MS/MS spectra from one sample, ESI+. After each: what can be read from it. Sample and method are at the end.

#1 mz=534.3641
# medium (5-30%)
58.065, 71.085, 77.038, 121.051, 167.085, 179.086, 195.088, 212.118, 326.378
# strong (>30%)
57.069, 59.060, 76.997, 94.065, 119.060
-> Fragments with one fitting formula: 119.060 C7H7N2+, 94.065 C6H8N+, 77.038 C6H5+, 71.085 C5H11+, 59.060 C2H7N2+, 58.065 C3H8N+. Retention time: 20.5 min.

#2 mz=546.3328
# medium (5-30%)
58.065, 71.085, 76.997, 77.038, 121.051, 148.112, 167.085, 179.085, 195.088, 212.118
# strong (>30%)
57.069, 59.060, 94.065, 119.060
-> Fragments with one fitting formula: 148.112 C10H14N+, 119.060 C7H7N2+, 94.065 C6H8N+, 77.038 C6H5+, 71.085 C5H11+, 59.060 C2H7N2+, 58.065 C3H8N+. Retention time: 20.2 min.

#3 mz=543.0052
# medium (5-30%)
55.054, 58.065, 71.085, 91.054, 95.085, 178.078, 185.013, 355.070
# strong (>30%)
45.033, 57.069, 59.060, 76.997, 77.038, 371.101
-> Fragments with one fitting formula: 91.054 C7H7+, 77.038 C6H5+, 71.085 C5H11+, 59.060 C2H7N2+, 58.065 C3H8N+. Possible markers: 91.054 (benzyl or tropylium). Retention time: 20.6 min.

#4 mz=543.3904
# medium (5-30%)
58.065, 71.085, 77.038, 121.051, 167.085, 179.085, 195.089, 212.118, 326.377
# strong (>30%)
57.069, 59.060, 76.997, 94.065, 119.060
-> Fragments with one fitting formula: 119.060 C7H7N2+, 94.065 C6H8N+, 77.038 C6H5+, 71.085 C5H11+, 59.060 C2H7N2+, 58.065 C3H8N+. Retention time: 20.5 min.

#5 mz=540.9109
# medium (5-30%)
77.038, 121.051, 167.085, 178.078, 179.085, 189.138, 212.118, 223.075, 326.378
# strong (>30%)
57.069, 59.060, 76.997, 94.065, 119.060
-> Fragments with one fitting formula: 119.060 C7H7N2+, 94.065 C6H8N+, 59.060 C2H7N2+. Retention time: 20.7 min.

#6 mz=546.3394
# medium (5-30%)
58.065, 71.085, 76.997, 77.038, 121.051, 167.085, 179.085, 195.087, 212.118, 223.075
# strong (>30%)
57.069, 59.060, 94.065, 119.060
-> Fragments with one fitting formula: 94.065 C6H8N+, 71.085 C5H11+, 59.060 C2H7N2+, 58.065 C3H8N+. Retention time: 20.4 min.

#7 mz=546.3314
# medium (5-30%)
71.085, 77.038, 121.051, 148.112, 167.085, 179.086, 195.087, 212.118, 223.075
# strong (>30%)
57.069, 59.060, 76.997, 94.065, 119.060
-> Fragments with one fitting formula: 148.112 C10H14N+, 119.060 C7H7N2+, 94.065 C6H8N+, 77.038 C6H5+, 71.085 C5H11+, 59.060 C2H7N2+. Retention time: 20.4 min.

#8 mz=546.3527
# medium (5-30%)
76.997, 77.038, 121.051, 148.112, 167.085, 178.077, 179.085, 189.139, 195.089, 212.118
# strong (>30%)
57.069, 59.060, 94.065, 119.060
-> Fragments with one fitting formula: 148.112 C10H14N+, 119.060 C7H7N2+, 94.065 C6H8N+, 59.060 C2H7N2+. Retention time: 20.4 min.

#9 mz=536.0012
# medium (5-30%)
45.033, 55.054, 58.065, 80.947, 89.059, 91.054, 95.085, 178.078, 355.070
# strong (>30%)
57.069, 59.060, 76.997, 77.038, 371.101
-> Fragments with one fitting formula: 91.054 C7H7+, 77.038 C6H5+, 59.060 C2H7N2+, 58.065 C3H8N+. Possible markers: 91.054 (benzyl or tropylium). Retention time: 20.1 min.

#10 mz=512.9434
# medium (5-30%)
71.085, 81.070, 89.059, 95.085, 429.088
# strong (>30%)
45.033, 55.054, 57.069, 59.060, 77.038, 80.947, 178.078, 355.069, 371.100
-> Fragments with one fitting formula: 89.059 C4H9O2+, 81.070 C6H9+, 77.038 C6H5+, 71.085 C5H11+, 59.060 C2H7N2+. Possible markers: 89.059 (polyethylene glycol unit). Retention time: 19.6 min.

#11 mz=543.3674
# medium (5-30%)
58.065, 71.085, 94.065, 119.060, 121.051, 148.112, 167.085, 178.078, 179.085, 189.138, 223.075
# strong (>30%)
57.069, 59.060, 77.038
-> Tentative composition C33H51O6+. This spectrum alone may not be enough to confirm it. Retention time: 19.6 min.

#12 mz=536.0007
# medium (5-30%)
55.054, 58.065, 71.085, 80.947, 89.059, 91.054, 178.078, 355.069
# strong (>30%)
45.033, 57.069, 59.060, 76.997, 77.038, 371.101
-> Fragments with one fitting formula: 91.054 C7H7+, 89.059 C4H9O2+, 77.038 C6H5+, 71.085 C5H11+, 59.060 C2H7N2+, 58.065 C3H8N+. Possible markers: 91.054 (benzyl or tropylium), 89.059 (polyethylene glycol unit). Retention time: 20.1 min.

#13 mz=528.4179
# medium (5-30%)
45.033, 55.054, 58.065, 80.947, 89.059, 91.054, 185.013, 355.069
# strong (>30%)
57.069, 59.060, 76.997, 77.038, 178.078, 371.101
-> Fragments with one fitting formula: 91.054 C7H7+, 77.038 C6H5+, 59.060 C2H7N2+, 58.065 C3H8N+. Possible markers: 91.054 (benzyl or tropylium). Retention time: 20.6 min.

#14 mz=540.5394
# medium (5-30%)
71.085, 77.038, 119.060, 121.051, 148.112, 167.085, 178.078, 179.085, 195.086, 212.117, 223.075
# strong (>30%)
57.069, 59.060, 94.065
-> Fragments with one fitting formula: 148.112 C10H14N+, 119.060 C7H7N2+, 94.065 C6H8N+, 77.038 C6H5+, 71.085 C5H11+, 59.060 C2H7N2+. Retention time: 19.8 min.

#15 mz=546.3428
# medium (5-30%)
58.065, 71.085 [C5H11+], 76.997, 77.038 [C6H5+], 121.051, 167.085 [C13H11+], 179.085 [C14H11+], 189.138, 195.087 [C7H15O6+], 212.118
# strong (>30%)
57.069 [C4H9+], 59.060, 94.065, 119.060
-> Tentative composition C31H48NO7+. This spectrum alone may not be enough to confirm it. Confidence 0.73. Retention time: 20.2 min.

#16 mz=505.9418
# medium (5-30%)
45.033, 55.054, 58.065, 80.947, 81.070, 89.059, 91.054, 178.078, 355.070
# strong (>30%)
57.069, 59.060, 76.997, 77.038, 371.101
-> Fragments with one fitting formula: 91.054 C7H7+, 89.059 C4H9O2+, 81.070 C6H9+, 77.038 C6H5+, 59.060 C2H7N2+, 58.065 C3H8N+. Possible markers: 91.054 (benzyl or tropylium), 89.059 (polyethylene glycol unit). Retention time: 20.1 min.

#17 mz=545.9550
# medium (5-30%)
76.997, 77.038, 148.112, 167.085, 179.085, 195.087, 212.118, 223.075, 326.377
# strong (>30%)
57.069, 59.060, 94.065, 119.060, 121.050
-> Fragments with one fitting formula: 148.112 C10H14N+, 119.060 C7H7N2+, 94.065 C6H8N+, 77.038 C6H5+, 59.060 C2H7N2+. Retention time: 20.8 min.

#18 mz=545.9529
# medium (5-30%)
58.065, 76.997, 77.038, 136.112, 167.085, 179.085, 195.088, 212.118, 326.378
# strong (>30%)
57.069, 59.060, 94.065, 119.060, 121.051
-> Fragments with one fitting formula: 136.112 C9H14N+, 119.060 C7H7N2+, 94.065 C6H8N+, 59.060 C2H7N2+, 58.065 C3H8N+. Retention time: 20.6 min.

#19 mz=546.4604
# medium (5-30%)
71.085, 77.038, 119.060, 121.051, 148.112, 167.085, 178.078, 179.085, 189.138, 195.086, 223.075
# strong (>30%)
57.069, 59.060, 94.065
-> Fragments with one fitting formula: 148.112 C10H14N+, 94.065 C6H8N+, 77.038 C6H5+, 71.085 C5H11+, 59.060 C2H7N2+. Retention time: 19.7 min.

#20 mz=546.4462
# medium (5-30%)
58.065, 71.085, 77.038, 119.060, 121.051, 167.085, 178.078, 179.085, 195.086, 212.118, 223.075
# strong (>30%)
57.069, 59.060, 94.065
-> Fragments with one fitting formula: 119.060 C7H7N2+, 94.065 C6H8N+, 77.038 C6H5+, 71.085 C5H11+, 59.060 C2H7N2+, 58.065 C3H8N+. Retention time: 19.8 min.

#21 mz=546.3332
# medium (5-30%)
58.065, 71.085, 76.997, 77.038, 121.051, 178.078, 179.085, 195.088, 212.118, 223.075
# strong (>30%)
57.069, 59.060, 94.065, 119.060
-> Fragments with one fitting formula: 119.060 C7H7N2+, 94.065 C6H8N+, 77.038 C6H5+, 71.085 C5H11+, 59.060 C2H7N2+, 58.065 C3H8N+. Retention time: 20.3 min.

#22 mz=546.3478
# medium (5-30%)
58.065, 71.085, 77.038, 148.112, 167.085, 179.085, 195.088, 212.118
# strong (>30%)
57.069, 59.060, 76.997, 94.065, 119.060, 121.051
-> Fragments with one fitting formula: 148.112 C10H14N+, 119.060 C7H7N2+, 94.065 C6H8N+, 71.085 C5H11+, 59.060 C2H7N2+, 58.065 C3H8N+. Retention time: 20.5 min.

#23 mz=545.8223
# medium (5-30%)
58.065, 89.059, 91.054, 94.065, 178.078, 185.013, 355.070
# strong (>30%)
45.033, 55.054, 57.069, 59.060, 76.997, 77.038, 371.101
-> Fragments with one fitting formula: 94.065 C6H8N+, 91.054 C7H7+, 89.059 C4H9O2+, 77.038 C6H5+, 59.060 C2H7N2+, 58.065 C3H8N+. Possible markers: 91.054 (benzyl or tropylium), 89.059 (polyethylene glycol unit). Retention time: 20.5 min.

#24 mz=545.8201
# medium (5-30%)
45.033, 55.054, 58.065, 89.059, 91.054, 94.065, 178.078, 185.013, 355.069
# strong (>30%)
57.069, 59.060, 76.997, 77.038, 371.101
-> Fragments with one fitting formula: 94.065 C6H8N+, 91.054 C7H7+, 89.059 C4H9O2+, 77.038 C6H5+, 59.060 C2H7N2+, 58.065 C3H8N+. Possible markers: 91.054 (benzyl or tropylium), 89.059 (polyethylene glycol unit). Retention time: 20.8 min.

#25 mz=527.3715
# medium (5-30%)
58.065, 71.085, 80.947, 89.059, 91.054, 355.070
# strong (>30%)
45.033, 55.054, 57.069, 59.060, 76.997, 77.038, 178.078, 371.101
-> Fragments with one fitting formula: 91.054 C7H7+, 89.059 C4H9O2+, 77.038 C6H5+, 71.085 C5H11+, 59.060 C2H7N2+, 58.065 C3H8N+. Possible markers: 91.054 (benzyl or tropylium), 89.059 (polyethylene glycol unit). Retention time: 20.1 min.

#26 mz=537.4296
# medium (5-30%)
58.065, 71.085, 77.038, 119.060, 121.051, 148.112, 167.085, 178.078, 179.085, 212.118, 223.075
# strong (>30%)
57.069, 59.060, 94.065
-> Fragments with one fitting formula: 148.112 C10H14N+, 119.060 C7H7N2+, 94.065 C6H8N+, 71.085 C5H11+, 59.060 C2H7N2+, 58.065 C3H8N+. Retention time: 19.8 min.

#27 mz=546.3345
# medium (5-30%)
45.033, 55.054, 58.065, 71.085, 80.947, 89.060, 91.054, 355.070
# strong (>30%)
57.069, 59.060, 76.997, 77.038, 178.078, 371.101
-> Fragments with one fitting formula: 91.054 C7H7+, 89.060 C4H9O2+, 77.038 C6H5+, 71.085 C5H11+, 59.060 C2H7N2+, 58.065 C3H8N+. Possible markers: 91.054 (benzyl or tropylium), 89.060 (polyethylene glycol unit). Retention time: 20.2 min.

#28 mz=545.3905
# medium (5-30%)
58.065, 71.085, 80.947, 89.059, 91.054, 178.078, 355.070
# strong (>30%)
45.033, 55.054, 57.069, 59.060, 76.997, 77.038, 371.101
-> Fragments with one fitting formula: 91.054 C7H7+, 89.059 C4H9O2+, 77.038 C6H5+, 71.085 C5H11+, 59.060 C2H7N2+, 58.065 C3H8N+. Possible markers: 91.054 (benzyl or tropylium), 89.059 (polyethylene glycol unit). Retention time: 20.3 min.

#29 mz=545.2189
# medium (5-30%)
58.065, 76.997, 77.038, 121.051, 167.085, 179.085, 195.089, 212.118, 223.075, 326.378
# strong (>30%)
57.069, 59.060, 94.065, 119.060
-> Fragments with one fitting formula: 94.065 C6H8N+, 77.038 C6H5+, 59.060 C2H7N2+, 58.065 C3H8N+. Retention time: 20.6 min.

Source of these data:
Study organism: Water
Material: drinking water passive sampler extract
Method: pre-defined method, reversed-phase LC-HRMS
